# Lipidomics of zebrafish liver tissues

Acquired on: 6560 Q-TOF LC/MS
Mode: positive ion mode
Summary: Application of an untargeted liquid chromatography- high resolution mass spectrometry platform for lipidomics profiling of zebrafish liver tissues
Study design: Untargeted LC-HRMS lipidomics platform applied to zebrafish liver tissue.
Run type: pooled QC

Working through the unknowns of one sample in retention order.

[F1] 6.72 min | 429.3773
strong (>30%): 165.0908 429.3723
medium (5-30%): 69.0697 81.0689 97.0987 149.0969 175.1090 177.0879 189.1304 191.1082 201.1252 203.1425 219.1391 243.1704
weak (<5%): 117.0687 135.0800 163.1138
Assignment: Ion formula probably C29H49O2+. (p = 0.85).
Peak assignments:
69.0697 C5H9+
81.0689 C6H9+
117.0687 C9H9+
135.0800 C9H11O+
149.0969 C10H13O+
165.0908 C10H13O2+
203.1425 C14H19O+
219.1391 C14H19O2+
429.3723 C29H49O2+ (precursor)

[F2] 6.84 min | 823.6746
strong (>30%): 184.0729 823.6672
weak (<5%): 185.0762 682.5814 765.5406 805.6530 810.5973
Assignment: Likely formula C48H91N2O6P ([M+H]+, ion C48H92N2O6P+). Likely class: Sphingolipids. (p = 0.84).
Peak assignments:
184.0729 C5H15NO4P+
823.6672 C48H92N2O6P+ (precursor)

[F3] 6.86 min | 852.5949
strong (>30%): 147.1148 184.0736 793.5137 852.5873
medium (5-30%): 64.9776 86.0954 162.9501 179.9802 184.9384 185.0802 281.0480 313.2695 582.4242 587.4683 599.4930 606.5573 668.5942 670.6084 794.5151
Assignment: Mass differences fit C3H9N to 793.5137. Low-mass fragments fit 86.0954 C5H12N+. Formula: undetermined. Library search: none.
